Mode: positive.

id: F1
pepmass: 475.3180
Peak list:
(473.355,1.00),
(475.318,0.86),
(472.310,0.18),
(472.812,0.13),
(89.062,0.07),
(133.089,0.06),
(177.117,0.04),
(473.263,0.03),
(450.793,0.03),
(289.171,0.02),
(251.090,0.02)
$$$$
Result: Best ion formula, uncertain: C27H43N2O5+. This spectrum alone may not be enough to confirm it. It comes off at 7.2 min.

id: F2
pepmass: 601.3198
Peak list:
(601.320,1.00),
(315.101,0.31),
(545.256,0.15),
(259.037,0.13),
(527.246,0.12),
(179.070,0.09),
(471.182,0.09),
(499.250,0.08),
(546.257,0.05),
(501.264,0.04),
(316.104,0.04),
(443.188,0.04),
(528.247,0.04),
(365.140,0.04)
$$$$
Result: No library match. Tentative formulas, best first: C37H45O7+ 0.17. Losses from the precursor: C4H8 to 545.256. It comes off at 8.2 min.

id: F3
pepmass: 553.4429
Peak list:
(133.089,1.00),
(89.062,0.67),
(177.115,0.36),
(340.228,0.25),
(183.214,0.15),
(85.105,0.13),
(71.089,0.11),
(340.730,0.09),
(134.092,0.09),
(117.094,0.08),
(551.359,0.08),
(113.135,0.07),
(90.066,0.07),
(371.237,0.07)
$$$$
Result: Best ion formula, uncertain: C28H61N2O8+. Another ion of the same compound would help confirm this. (p = 0.85). It comes off at 7.5 min.
Peaks:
  m/z 371.237 C15H35N2O8+

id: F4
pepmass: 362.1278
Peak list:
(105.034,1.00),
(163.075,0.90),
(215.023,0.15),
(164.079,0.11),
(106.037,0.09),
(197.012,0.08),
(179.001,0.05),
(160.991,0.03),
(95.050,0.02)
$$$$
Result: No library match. Tentative formulas, best first: C17H21N3O4P+ 0.09. It comes off at 6.7 min.

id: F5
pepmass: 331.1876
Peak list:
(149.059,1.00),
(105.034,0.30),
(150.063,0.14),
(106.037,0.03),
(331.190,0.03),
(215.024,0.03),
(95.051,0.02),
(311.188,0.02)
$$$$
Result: [M+Na]+ of C18H28O4; best candidate, uncertain: 2-(2-heptoxyethoxy)ethyl benzoate, CCCCCCCOCCOCCOC(=O)c1ccccc1. (p = 0.58). It comes off at 6.5 min.
Peaks:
  m/z 331.190 precursor
  m/z 149.059 C9H9O2+
  m/z 105.034 C7H5O+
Ranked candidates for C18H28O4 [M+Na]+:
  2-(2-heptoxyethoxy)ethyl benzoate, CCCCCCCOCCOCCOC(=O)c1ccccc1 (0.58)
  other (0.42)

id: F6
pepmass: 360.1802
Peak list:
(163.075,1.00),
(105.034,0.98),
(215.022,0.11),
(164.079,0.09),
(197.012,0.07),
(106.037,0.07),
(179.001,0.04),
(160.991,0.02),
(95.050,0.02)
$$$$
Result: [M+NH4]+ of C20H22O5; best candidate, uncertain: Di(propylene glycol) dibenzoate, CC(COCC(C)OC(=O)c1ccccc1)OC(=O)c1ccccc1. Likely class: Benzene and substituted derivatives. (p = 0.62). It comes off at 6.8 min.
Peaks:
  m/z 163.075 C10H11O2+
  m/z 105.034 C7H5O+
Ranked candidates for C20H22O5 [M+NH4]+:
  Di(propylene glycol) dibenzoate, CC(COCC(C)OC(=O)c1ccccc1)OC(=O)c1ccccc1 (0.62)
  2-(2-benzoyloxypropoxy)propyl benzoate, CC(COC(=O)c1ccccc1)OCC(C)OC(=O)c1ccccc1 (0.14)
  2-(1-benzoyloxypropan-2-yloxy)propyl benzoate, CC(COC(=O)c1ccccc1)OC(C)COC(=O)c1ccccc1 (0.06)
  3-(3-benzoyloxypropoxy)propyl benzoate, O=C(OCCCOCCCOC(=O)c1ccccc1)c1ccccc1 (0.04)
  other (0.14)

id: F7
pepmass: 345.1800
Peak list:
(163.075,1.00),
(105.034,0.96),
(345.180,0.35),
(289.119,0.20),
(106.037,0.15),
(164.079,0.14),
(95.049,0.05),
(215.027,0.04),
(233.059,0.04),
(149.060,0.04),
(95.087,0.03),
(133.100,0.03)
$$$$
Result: Ion C15H31NaO5P+, likely [M+Na]+ of C15H31O5P; structure open. Likely class: Organic phosphonic acids and derivatives. This scan alone may not settle the call. (p = 0.71). It comes off at 6.5 min.
Peaks:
  m/z 345.180 precursor
  m/z 289.119 C11H23NaO5P+ (loss of C4H8)
  m/z 163.075 C10H11O2+
  m/z 105.034 C7H5O+
  m/z 95.049 C6H7O+
Ranked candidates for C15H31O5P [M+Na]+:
  butyl 3-dibutoxyphosphorylpropanoate, CCCCOC(=O)CCP(=O)(OCCCC)OCCCC (0.33)
  butyl 2-dibutoxyphosphorylpropanoate, CCCCOC(=O)C(C)P(=O)(OCCCC)OCCCC (0.05)
  other (0.62)

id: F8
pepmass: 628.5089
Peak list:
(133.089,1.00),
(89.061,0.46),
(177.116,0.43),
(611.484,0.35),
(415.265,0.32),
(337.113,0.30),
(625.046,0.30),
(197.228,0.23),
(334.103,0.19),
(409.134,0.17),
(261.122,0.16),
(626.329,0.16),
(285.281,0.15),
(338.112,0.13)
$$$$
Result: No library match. Formula: undetermined. Losses from the precursor: NH3 to 611.484. Small ions: 89.061 C4H9O2+. Commonly read as 89.061 (polyethylene glycol unit), though other structures fit. It comes off at 7.8 min.

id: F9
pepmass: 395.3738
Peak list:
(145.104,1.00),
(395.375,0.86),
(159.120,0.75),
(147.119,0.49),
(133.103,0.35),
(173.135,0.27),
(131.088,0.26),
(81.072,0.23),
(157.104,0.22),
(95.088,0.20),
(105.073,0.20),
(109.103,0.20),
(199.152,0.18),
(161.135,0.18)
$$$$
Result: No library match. Formula: undetermined. It comes off at 7.8 min.

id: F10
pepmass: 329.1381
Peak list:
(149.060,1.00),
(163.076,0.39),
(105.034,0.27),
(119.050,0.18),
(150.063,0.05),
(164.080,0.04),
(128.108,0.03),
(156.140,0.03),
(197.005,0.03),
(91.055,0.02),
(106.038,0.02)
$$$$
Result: [M+H]+ of C19H20O5; best candidate, uncertain: 2-(2-benzoyloxyethoxy)ethyl 4-methylbenzoate, Cc1ccc(C(=O)OCCOCCOC(=O)c2ccccc2)cc1. Likely class: Benzene and substituted derivatives. (p = 0.61). It comes off at 6.4 min.
Peaks:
  m/z 163.076 C10H11O2+
  m/z 149.060 C9H9O2+
  m/z 119.050 C8H7O+
  m/z 105.034 C7H5O+
Ranked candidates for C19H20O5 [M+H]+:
  2-(2-benzoyloxyethoxy)ethyl 4-methylbenzoate, Cc1ccc(C(=O)OCCOCCOC(=O)c2ccccc2)cc1 (0.61)
  other (0.39)

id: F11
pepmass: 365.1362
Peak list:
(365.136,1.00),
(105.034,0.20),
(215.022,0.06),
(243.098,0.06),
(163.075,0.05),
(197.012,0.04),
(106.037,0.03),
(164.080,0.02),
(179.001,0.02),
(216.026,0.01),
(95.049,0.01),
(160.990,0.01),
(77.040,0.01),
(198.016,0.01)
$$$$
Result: [M+Na]+ of C20H22O5; best candidate, uncertain: Di(propylene glycol) dibenzoate, CC(COCC(C)OC(=O)c1ccccc1)OC(=O)c1ccccc1. Likely class: Benzene and substituted derivatives. (p = 0.55). It comes off at 6.8 min.
Peaks:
  m/z 365.136 precursor
  m/z 243.098 C13H16NaO3+
  m/z 163.075 C10H11O2+
  m/z 105.034 C7H5O+
  m/z 95.049 C6H7O+
Ranked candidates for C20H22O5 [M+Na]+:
  Di(propylene glycol) dibenzoate, CC(COCC(C)OC(=O)c1ccccc1)OC(=O)c1ccccc1 (0.55)
  2-(2-benzoyloxypropoxy)propyl benzoate, CC(COC(=O)c1ccccc1)OCC(C)OC(=O)c1ccccc1 (0.16)
  2-(1-benzoyloxypropan-2-yloxy)propyl benzoate, CC(COC(=O)c1ccccc1)OC(C)COC(=O)c1ccccc1 (0.07)
  other (0.22)

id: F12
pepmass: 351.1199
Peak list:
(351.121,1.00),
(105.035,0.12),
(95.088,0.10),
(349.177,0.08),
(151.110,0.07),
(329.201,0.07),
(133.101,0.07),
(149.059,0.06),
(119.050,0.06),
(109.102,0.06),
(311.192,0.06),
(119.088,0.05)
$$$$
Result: Composition C21H19O5+; not identified further. This scan alone may not settle the call. It comes off at 6.3 min.

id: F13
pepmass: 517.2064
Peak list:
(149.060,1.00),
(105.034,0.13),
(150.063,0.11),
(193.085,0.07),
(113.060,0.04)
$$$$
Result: Best ion formula, uncertain: C27H33O10+. Another ion of the same compound would help confirm this. (p = 0.87). It comes off at 6.5 min.
Peaks:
  m/z 193.085 C11H13O3+
  m/z 149.060 C9H9O2+
  m/z 113.060 C6H9O2+
  m/z 105.034 C7H5O+

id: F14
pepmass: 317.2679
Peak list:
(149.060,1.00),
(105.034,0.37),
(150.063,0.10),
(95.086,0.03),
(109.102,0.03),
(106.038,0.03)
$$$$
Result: Ion C18H37O4+, likely [M+H]+ of C18H36O4; structure open. It comes off at 6.2 min.

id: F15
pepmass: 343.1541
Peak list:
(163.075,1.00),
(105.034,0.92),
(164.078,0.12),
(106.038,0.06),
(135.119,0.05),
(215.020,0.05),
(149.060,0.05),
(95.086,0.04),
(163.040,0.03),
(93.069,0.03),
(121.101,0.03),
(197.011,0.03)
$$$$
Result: [M+H]+ of C20H22O5; best candidate, uncertain: Di(propylene glycol) dibenzoate, CC(COCC(C)OC(=O)c1ccccc1)OC(=O)c1ccccc1. Likely class: Benzene and substituted derivatives. (p = 0.60). It comes off at 6.3 min.
Peaks:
  m/z 163.075 C10H11O2+
  m/z 149.060 C9H9O2+
  m/z 105.034 C7H5O+
Ranked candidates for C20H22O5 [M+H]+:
  Di(propylene glycol) dibenzoate, CC(COCC(C)OC(=O)c1ccccc1)OC(=O)c1ccccc1 (0.60)
  2-(2-benzoyloxypropoxy)propyl benzoate, CC(COC(=O)c1ccccc1)OCC(C)OC(=O)c1ccccc1 (0.11)
  3-(3-benzoyloxypropoxy)propyl benzoate, O=C(OCCCOCCCOC(=O)c1ccccc1)c1ccccc1 (0.10)
  2-(1-benzoyloxypropan-2-yloxy)propyl benzoate, CC(COC(=O)c1ccccc1)OC(C)COC(=O)c1ccccc1 (0.09)
  other (0.10)

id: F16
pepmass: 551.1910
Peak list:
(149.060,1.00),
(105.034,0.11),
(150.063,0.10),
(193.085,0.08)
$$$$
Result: Composition C30H31O10+; not identified further. Likely class: Benzene and substituted derivatives. This scan alone may not settle the call. (p = 0.96). It comes off at 6.7 min.
Peaks:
  m/z 193.085 C11H13O3+
  m/z 149.060 C9H9O2+
  m/z 105.034 C7H5O+

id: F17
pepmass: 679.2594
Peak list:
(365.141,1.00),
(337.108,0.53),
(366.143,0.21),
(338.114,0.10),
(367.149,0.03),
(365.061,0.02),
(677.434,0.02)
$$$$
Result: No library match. Tentative formulas, best first: C33H43O15+ 0.36; C31H44NaO15+ 0.09. It comes off at 8.5 min.

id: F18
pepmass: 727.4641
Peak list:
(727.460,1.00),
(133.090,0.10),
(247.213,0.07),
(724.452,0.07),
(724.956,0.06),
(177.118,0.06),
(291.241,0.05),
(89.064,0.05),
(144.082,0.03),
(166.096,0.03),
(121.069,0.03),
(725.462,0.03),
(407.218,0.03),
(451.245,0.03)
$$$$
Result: Best ion formula, uncertain: C37H68NaO12+. Another ion of the same compound would help confirm this. It comes off at 7.0 min.

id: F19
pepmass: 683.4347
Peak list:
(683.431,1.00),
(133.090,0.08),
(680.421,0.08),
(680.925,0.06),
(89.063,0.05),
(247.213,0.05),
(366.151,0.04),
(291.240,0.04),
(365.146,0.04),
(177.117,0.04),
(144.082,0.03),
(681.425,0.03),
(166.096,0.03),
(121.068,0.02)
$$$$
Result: Best ion formula, uncertain: C35H64NaO11+. This scan alone may not settle the call. It comes off at 7.0 min.

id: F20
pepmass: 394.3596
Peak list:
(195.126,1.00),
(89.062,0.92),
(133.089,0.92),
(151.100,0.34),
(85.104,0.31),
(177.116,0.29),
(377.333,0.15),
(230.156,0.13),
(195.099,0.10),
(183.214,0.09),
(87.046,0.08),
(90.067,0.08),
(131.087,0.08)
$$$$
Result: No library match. Formula: undetermined. Losses from the precursor: NH3 to 377.333. Small ions: 87.046 C4H7O2+. It comes off at 7.6 min.

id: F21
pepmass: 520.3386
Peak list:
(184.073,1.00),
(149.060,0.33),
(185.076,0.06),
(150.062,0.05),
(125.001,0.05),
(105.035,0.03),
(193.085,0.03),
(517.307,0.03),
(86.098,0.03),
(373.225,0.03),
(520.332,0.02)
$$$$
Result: A weak lead: LPC 18:2, C26H50NO7P, [M+H]+. This scan alone may not settle the call. (p = 0.51). It comes off at 6.2 min.
Peaks:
  m/z 184.073 C5H15NO4P+
  m/z 149.060 C9H9O2+
  m/z 125.001 C2H6O4P+

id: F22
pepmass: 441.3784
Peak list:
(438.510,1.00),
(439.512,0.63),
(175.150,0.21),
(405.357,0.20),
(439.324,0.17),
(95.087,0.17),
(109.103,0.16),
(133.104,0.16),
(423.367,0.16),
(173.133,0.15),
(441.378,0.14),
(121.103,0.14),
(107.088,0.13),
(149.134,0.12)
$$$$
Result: Best ion formula, uncertain: C30H49O2+. This scan alone may not settle the call. Some main peaks are unassigned, so the spectrum may be mixed. It comes off at 8.4 min.

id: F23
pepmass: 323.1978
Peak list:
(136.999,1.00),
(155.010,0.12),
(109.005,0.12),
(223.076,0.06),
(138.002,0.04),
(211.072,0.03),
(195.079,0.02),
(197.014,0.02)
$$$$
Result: [M+H]+ of C15H31O5P, probably butyl 3-dibutoxyphosphorylpropanoate, CCCCOC(=O)CCP(=O)(OCCCC)OCCCC. Likely class: Organic phosphonic acids and derivatives. (p = 0.71). It comes off at 6.5 min.
Peaks:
  m/z 155.010 C3H8O5P+
  m/z 136.999 C3H6O4P+
  m/z 109.005 C2H6O3P+
Ranked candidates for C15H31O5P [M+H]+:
  butyl 3-dibutoxyphosphorylpropanoate, CCCCOC(=O)CCP(=O)(OCCCC)OCCCC (0.71)
  other (0.29)

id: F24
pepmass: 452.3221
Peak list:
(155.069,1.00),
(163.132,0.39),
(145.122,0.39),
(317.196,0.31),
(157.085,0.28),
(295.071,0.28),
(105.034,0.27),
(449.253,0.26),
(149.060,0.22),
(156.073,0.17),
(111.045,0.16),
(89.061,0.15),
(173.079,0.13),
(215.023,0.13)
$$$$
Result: [M+NH4]+ of C22H42O8; best candidate, uncertain: Bis[2-(2-butoxyethoxy)ethyl] hexandioate, CCCCOCCOCCOC(=O)CCCCC(=O)OCCOCCOCCCC. (p = 0.65). It comes off at 6.7 min.
Peaks:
  m/z 173.079 C8H13O4+
  m/z 163.132 C8H19O3+
  m/z 157.085 C8H13O3+
  m/z 155.069 C8H11O3+
  m/z 149.060 C9H9O2+
  m/z 145.122 C8H17O2+
  m/z 111.045 C6H7O2+
  m/z 105.034 C7H5O+
  m/z 89.061 C4H9O2+
Ranked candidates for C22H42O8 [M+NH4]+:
  Bis[2-(2-butoxyethoxy)ethyl] hexandioate, CCCCOCCOCCOC(=O)CCCCC(=O)OCCOCCOCCCC (0.65)
  bis[2-[2-(2-methylpropoxy)ethoxy]ethyl] hexanedioate, CC(C)COCCOCCOC(=O)CCCCC(=O)OCCOCCOCC(C)C (0.05)
  other (0.30)

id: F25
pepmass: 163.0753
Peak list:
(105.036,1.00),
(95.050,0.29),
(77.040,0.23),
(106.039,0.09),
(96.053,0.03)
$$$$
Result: Best ion formula, uncertain: C10H11O2+. This scan alone may not settle the call. Some main peaks are unassigned, so the spectrum may be mixed. It comes off at 6.7 min.

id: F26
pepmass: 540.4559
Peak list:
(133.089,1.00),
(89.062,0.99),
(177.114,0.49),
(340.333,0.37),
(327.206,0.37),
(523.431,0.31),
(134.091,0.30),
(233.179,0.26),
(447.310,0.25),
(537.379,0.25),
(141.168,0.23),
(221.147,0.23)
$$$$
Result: Best ion formula, uncertain: C32H62NO5+. This scan alone may not settle the call. It comes off at 7.9 min.

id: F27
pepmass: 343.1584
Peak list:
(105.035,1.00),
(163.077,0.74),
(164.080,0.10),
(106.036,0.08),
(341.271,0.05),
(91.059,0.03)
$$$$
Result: Composition C20H23O5+; not identified further. This scan alone may not settle the call. Some main peaks are unassigned, so the spectrum may be mixed. It comes off at 8.4 min.

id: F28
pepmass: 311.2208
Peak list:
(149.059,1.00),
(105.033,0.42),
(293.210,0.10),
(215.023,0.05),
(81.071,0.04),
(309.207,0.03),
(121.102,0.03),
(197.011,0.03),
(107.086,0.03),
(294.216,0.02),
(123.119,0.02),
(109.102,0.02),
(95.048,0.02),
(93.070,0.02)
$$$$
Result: Ion C18H31O4+, likely [M+H]+ of C18H30O4; structure open. (p = 0.88). It comes off at 6.3 min.
Peaks:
  m/z 293.210 C18H29O3+ (loss of H2O)
  m/z 149.059 C9H9O2+
  m/z 105.033 C7H5O+
  m/z 81.071 C6H9+

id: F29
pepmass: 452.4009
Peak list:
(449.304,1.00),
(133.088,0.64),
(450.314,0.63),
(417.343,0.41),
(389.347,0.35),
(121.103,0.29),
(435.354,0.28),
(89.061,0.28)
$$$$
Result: Best ion formula, uncertain: C24H54NO6+. This scan alone may not settle the call. It comes off at 8.1 min.

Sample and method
Sample origin: Homo sapiens
Acquired on: maXis
Preparation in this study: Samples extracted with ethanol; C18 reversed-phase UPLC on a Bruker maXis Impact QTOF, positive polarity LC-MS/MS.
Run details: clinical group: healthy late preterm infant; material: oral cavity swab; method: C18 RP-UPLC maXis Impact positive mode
